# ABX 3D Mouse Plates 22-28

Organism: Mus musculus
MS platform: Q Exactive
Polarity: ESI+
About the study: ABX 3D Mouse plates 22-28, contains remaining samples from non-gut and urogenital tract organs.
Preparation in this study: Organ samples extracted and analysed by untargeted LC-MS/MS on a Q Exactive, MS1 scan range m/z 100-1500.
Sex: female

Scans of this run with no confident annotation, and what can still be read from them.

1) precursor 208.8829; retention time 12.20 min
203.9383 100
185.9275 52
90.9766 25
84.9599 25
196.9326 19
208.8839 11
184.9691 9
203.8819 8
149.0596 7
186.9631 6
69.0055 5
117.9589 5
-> Likely inorganic or metal-containing ion.

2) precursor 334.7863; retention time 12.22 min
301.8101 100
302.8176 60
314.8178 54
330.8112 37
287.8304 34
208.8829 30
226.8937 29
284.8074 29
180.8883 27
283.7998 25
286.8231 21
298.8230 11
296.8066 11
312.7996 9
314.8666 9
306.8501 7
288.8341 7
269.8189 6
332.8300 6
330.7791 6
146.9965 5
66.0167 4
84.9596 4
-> Likely inorganic or metal-containing ion.

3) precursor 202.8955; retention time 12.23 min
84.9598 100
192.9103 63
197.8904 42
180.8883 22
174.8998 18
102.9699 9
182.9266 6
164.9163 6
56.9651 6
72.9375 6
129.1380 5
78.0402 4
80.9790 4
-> Likely inorganic or metal-containing ion.

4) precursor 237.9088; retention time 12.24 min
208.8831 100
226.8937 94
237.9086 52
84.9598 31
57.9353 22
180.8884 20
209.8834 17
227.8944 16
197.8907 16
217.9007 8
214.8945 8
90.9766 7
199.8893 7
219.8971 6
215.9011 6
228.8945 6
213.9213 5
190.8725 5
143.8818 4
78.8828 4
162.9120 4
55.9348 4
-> Likely inorganic or metal-containing ion.

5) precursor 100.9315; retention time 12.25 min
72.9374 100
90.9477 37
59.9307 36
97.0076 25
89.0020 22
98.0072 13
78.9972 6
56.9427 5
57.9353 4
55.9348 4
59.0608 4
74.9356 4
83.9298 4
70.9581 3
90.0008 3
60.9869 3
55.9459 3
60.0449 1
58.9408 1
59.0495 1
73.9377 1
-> Likely inorganic or metal-containing ion.

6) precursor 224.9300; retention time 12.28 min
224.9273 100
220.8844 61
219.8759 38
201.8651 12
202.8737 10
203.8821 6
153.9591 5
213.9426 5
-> Likely inorganic or metal-containing ion.

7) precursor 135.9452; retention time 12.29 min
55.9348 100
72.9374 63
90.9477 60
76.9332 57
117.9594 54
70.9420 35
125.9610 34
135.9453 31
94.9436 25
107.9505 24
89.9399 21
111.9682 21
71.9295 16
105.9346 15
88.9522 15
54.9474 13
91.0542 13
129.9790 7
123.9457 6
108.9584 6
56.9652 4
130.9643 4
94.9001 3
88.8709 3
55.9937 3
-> Likely inorganic or metal-containing ion.

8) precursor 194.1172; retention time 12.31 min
194.1174 100 precursor
135.0439 67 C8H7O2+
188.9246 24
58.0656 16 C3H8N+
170.9134 11
113.9637 8
131.9740 3
170.9737 2
136.0473 2
111.9684 2
107.0491 2
129.9783 2
141.9703 2
148.9763 1
130.9671 1
134.1260 1
125.9267 1
70.9223 1
68.9297 1
50.9131 1
-> [M]+ of C11H16NO2; a weak lead is (4-carboxyphenyl)methyl-trimethylazanium, C[N+](C)(C)Cc1ccc(C(=O)O)cc1 or something close to it.
Possible structures for C11H16NO2 [M]+ (probability): 0.39 (4-carboxyphenyl)methyl-trimethylazanium, C[N+](C)(C)Cc1ccc(C(=O)O)cc1 | 0.03 (3-carboxyphenyl)methyl-trimethylazanium, C[N+](C)(C)Cc1cccc(C(=O)O)c1 | 0.58 other

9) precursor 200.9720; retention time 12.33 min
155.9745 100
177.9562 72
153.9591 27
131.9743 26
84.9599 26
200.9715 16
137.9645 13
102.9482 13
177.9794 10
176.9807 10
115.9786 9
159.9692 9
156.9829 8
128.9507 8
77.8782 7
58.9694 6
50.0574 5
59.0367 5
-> Likely inorganic or metal-containing ion.

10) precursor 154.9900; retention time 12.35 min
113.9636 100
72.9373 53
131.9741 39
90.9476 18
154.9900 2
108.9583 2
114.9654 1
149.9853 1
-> Likely inorganic or metal-containing ion.

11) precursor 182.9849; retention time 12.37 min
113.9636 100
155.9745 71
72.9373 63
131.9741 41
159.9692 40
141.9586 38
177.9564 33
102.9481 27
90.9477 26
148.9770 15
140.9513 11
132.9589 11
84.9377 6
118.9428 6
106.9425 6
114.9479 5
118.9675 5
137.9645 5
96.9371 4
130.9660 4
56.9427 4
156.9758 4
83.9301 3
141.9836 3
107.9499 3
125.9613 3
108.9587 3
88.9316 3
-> Likely inorganic or metal-containing ion.

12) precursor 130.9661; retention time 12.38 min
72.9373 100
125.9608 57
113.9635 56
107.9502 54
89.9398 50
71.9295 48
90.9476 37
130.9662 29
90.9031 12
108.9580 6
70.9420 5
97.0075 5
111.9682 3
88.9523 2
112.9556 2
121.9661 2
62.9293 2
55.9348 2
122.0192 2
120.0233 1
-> Likely inorganic or metal-containing ion.

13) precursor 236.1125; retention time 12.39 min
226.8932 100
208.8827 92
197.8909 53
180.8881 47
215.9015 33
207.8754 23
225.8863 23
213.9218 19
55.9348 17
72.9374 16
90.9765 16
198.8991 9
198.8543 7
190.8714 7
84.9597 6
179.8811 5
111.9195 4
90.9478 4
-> Likely inorganic or metal-containing ion.

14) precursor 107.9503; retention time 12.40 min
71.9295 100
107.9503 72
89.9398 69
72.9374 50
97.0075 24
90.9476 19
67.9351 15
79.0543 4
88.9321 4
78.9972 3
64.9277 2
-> Likely inorganic or metal-containing ion.

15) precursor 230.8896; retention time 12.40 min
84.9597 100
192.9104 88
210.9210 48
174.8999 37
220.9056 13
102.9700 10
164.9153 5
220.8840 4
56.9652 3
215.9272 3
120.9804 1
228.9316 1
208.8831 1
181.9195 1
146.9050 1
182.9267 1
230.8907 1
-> Likely inorganic or metal-containing ion.

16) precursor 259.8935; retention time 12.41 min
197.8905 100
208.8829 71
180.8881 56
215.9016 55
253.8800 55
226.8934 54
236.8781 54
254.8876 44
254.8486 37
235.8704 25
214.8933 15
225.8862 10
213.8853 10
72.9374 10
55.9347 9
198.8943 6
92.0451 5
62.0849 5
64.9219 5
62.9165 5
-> Likely inorganic or metal-containing ion.

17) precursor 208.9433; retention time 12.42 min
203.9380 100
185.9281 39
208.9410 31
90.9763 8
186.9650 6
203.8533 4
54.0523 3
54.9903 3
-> Likely inorganic or metal-containing ion.

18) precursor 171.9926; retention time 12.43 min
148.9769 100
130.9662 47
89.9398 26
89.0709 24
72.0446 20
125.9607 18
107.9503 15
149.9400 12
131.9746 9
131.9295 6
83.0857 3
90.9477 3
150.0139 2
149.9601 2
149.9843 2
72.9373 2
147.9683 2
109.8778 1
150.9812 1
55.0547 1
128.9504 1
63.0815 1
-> Likely inorganic or metal-containing ion.

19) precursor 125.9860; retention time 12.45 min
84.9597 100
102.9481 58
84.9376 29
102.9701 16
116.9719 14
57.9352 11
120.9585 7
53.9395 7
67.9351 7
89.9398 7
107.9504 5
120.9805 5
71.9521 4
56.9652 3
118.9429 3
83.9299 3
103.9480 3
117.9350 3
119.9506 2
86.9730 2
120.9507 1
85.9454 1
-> Likely inorganic or metal-containing ion.

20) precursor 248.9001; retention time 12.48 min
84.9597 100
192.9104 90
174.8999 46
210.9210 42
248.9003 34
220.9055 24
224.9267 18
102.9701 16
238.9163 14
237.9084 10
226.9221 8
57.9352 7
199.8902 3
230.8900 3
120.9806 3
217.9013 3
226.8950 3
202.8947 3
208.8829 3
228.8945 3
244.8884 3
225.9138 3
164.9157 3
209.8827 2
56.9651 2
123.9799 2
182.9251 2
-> Likely inorganic or metal-containing ion.
